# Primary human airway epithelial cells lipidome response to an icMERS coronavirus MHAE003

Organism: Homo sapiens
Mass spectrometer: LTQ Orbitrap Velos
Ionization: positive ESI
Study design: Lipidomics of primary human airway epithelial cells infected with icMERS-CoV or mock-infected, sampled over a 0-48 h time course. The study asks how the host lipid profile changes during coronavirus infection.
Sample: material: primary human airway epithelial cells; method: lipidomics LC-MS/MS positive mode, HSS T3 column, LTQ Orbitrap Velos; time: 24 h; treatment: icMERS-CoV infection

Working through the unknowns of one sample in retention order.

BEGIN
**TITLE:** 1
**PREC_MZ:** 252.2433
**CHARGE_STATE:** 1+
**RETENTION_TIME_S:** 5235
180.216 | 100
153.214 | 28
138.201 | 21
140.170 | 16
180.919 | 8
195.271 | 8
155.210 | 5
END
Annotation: Composition C15H30N3+; not identified further. This scan alone may not settle the call. Some main peaks are unassigned, so the spectrum may be mixed.

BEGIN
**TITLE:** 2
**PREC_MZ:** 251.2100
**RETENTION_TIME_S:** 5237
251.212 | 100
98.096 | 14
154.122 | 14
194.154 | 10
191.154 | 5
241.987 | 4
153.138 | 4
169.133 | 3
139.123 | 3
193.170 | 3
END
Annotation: Fragments with one fitting formula: 153.138 C9H17N2+, 98.096 C6H12N+. Ranked ion formulas (unconfirmed): C15H27N2O+ 0.25. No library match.

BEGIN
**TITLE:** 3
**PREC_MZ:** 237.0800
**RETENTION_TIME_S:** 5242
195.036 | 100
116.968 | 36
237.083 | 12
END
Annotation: Probably not a sample metabolite as such: calcium adduct ion, CaC8H21O3S+. (p = 0.93)

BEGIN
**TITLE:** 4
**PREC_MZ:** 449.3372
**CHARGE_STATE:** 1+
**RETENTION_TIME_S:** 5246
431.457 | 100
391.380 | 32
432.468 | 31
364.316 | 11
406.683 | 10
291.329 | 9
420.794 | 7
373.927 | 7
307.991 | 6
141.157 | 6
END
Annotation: Tentative composition C26H45N2O4+. This scan alone may not settle the call.

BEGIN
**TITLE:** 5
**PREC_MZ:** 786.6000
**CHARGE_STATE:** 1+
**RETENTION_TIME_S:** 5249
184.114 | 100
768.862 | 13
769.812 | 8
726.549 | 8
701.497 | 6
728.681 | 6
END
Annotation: Tentative composition C44H85NO8P+. This scan alone may not settle the call.

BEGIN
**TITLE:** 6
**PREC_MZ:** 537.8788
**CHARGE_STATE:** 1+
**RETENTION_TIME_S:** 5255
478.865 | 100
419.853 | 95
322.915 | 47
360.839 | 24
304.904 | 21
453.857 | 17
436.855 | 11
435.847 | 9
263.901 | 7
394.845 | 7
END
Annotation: Reads as inorganic or metal-containing ion. (p = 0.80)

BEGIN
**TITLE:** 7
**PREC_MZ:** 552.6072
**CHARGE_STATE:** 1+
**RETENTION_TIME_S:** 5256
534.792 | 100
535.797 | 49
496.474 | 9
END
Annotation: Tentative composition C37H78NO+.

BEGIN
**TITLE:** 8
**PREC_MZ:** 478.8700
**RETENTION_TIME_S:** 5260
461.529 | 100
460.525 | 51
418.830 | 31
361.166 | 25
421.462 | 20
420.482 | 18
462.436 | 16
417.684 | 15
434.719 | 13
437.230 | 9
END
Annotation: Reads as inorganic or metal-containing ion. This scan alone may not settle the call. (p = 0.78)

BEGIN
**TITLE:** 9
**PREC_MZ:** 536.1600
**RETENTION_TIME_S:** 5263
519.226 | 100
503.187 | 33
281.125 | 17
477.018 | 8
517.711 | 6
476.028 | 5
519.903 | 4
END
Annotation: Reads as siloxane background ion. This scan alone may not settle the call. (p = 0.93)

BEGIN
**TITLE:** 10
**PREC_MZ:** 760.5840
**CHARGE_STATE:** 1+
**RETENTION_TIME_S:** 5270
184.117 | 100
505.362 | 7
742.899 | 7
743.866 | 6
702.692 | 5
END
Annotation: Composition C42H83NO8P+; not identified further. This scan alone may not settle the call. Some main peaks are unassigned, so the spectrum may be mixed.

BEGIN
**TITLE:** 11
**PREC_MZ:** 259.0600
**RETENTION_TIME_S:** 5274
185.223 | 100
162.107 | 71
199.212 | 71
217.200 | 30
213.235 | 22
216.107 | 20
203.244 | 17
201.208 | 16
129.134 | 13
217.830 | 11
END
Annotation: Tentative composition C14H11O5+. This scan alone may not settle the call. Some main peaks are unassigned, so the spectrum may be mixed.

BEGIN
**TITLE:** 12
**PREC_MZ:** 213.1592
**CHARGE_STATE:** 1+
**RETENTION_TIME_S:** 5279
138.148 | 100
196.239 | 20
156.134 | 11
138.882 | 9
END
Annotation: Tentative composition C11H21N2O2+.

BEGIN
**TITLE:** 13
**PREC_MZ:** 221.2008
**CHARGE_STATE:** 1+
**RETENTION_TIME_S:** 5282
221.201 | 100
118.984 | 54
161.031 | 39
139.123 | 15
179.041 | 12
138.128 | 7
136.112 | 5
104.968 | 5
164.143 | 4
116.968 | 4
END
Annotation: Tentative composition C14H25N2+. This ion alone may not settle the call.

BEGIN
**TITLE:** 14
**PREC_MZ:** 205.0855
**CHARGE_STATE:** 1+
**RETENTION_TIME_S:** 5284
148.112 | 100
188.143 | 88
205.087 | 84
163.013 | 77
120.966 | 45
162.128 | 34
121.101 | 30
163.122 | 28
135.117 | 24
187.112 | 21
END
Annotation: No formula scored well. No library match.

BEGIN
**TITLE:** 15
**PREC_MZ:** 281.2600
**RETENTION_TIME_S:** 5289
281.259 | 100 (C17H33N2O+ precursor)
224.200 | 12 (C14H26NO+ loss of C3H7N)
182.154 | 9 (C11H20NO+ loss of C6H13N)
140.143 | 6 (C9H18N+)
264.232 | 5 (C17H30NO+ loss of NH3)
238.216 | 4 (C15H28NO+ loss of C2H5N)
126.128 | 3 (C8H16N+)
141.146 | 3
182.173 | 3
181.169 | 3 (C11H21N2+)
END
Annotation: C17H33N2O+; most likely C17H32N2O as [M+H]+. No structure assigned. (p = 0.73)

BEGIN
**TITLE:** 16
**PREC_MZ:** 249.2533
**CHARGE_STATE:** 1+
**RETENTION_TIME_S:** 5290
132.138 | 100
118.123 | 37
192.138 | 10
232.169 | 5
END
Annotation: Fragments with one fitting formula: 132.138 C7H18NO+, 118.123 C6H16NO+. No formula scored well. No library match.

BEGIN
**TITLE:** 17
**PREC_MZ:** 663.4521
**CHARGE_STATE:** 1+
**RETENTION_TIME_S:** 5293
495.265 | 100 (C30H40O4P+)
551.328 | 78 (C34H48O4P+)
607.390 | 26 (C38H56O4P+ loss of C4H8)
439.203 | 12 (C26H32O4P+)
663.457 | 5 (C42H64O4P+ precursor)
END
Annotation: [M+H]+ of C42H63O4P, probably Tris(2,4-di-tert-butylphenyl)phosphate, CC(C)(C)c1ccc(OP(=O)(Oc2ccc(C(C)(C)C)cc2C(C)(C)C)Oc2ccc(C(C)(C)C)cc2C(C)(C)C)c(C(C)(C)C)c1. (p = 0.80).
Candidates for C42H63O4P [M+H]+, with the chance of each: Tris(2,4-di-tert-butylphenyl)phosphate, CC(C)(C)c1ccc(OP(=O)(Oc2ccc(C(C)(C)C)cc2C(C)(C)C)Oc2ccc(C(C)(C)C)cc2C(C)(C)C)c(C(C)(C)C)c1, p=0.80; tris(3,5-ditert-butylphenyl) phosphate, CC(C)(C)c1cc(OP(=O)(Oc2cc(C(C)(C)C)cc(C(C)(C)C)c2)Oc2cc(C(C)(C)C)cc(C(C)(C)C)c2)cc(C(C)(C)C)c1, p=0.04; other, p=0.16

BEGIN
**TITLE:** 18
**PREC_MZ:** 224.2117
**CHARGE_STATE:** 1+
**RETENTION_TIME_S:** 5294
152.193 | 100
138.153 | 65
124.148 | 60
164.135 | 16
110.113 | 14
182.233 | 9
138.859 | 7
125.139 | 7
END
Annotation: Composition C13H26N3+; not identified further. This scan alone may not settle the call. Some main peaks are unassigned, so the spectrum may be mixed.

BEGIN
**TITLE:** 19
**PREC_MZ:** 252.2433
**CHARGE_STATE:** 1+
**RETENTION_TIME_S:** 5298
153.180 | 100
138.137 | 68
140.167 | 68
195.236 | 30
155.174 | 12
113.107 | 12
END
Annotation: Composition C15H30N3+; not identified further. This scan alone may not settle the call. Some main peaks are unassigned, so the spectrum may be mixed.

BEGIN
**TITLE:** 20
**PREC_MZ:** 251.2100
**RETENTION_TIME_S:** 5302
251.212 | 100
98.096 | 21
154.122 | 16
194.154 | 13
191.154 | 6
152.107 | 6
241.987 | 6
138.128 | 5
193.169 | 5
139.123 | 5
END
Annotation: Ranked ion formulas (unconfirmed): C15H27N2O+ 0.89. The first would be C15H26N2O as [M+H]+. Assuming C15H27N2O+: fragments: 194.154 C12H20NO+, 193.169 C12H21N2+, 191.154 C12H19N2+, 154.122 C9H16NO+, 152.107 C9H14NO+, 139.123 C8H15N2+, 138.128 C9H16N+, 98.096 C6H12N+. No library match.

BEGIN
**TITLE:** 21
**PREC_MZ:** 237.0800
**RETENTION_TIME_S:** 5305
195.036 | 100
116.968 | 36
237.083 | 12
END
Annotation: Probably not a sample metabolite as such: calcium adduct ion, CaC8H21O3S+. (p = 0.93)

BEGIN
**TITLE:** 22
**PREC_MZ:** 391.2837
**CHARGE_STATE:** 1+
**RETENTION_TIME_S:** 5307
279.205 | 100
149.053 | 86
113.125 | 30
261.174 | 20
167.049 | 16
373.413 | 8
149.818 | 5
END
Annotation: Reads as siloxane background ion. This scan alone may not settle the call. (p = 0.93)

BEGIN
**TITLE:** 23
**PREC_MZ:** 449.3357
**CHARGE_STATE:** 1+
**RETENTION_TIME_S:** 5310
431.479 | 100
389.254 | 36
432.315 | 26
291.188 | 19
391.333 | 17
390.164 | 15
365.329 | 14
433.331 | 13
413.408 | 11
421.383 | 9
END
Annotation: Tentative composition C26H45N2O4+.

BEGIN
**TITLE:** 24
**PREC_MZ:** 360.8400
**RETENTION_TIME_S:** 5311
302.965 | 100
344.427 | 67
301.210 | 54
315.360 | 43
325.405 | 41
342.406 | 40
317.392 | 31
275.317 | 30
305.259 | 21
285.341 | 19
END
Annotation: Reads as inorganic or metal-containing ion. This scan alone may not settle the call. (p = 0.78)

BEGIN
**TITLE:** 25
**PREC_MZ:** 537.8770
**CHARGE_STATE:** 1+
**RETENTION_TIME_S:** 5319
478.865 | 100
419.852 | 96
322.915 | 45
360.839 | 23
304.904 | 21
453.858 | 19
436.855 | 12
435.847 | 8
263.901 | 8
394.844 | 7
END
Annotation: Reads as inorganic or metal-containing ion. (p = 0.80)

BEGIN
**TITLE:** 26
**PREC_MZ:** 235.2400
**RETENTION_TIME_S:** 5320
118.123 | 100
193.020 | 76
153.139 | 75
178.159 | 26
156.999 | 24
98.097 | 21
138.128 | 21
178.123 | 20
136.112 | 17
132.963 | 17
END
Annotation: The ion at 118.123 would be the monomer if this is a proton-bound dimer. Fragments with one fitting formula: 118.123 C6H16NO+. No formula scored well. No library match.

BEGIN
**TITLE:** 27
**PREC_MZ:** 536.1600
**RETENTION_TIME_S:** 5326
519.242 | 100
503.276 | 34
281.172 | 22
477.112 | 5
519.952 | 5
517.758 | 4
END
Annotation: Reads as siloxane background ion. This scan alone may not settle the call. (p = 0.93)

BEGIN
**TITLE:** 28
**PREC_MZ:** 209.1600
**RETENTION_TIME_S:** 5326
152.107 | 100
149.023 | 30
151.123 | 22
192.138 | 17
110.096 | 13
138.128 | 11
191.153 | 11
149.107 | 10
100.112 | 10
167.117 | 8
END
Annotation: No formula scored well. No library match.

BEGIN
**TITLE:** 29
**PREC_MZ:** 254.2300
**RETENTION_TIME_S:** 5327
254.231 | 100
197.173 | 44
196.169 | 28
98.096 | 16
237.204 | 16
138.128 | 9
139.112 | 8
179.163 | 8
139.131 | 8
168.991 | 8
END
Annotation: Losses from the precursor: NH3 to 237.204. No formula scored well. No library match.

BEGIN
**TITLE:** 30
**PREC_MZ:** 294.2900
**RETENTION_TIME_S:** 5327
294.291 | 100 (C18H36N3+ precursor)
140.143 | 76 (C9H18N+)
195.185 | 49 (C12H23N2+ loss of C6H13N)
182.190 | 31 (C12H24N+)
237.232 | 20 (C15H29N2+ loss of C3H7N)
180.175 | 19 (C12H22N+)
197.201 | 4 (C12H25N2+ loss of C6H11N)
END
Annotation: C18H36N3+; most likely C18H35N3 as [M+H]+. No structure assigned. (p = 0.87)

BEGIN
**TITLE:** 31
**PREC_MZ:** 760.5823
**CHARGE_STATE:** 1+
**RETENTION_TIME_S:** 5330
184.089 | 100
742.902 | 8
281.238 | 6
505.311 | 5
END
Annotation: Tentative composition C42H83NO8P+. Likely class: Glycerophospholipids. (p = 0.80)

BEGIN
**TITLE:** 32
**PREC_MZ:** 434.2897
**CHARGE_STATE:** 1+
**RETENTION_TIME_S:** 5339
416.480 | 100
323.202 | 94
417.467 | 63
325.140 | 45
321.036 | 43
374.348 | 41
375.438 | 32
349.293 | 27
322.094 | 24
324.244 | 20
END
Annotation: Tentative composition C25H40NO5+. Some main peaks are unassigned, so the spectrum may be mixed.

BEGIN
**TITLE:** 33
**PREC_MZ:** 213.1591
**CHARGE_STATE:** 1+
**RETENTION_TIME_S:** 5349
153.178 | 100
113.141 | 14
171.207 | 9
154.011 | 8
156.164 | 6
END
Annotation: C11H21N2O2+; most likely C11H20N2O2 as [M+H]+. No structure assigned. Some main peaks are unassigned, so the spectrum may be mixed.

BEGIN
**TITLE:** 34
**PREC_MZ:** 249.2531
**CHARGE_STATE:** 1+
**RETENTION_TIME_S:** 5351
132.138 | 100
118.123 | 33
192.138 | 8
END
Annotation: Fragments with one fitting formula: 132.138 C7H18NO+, 118.123 C6H16NO+. No formula scored well. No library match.
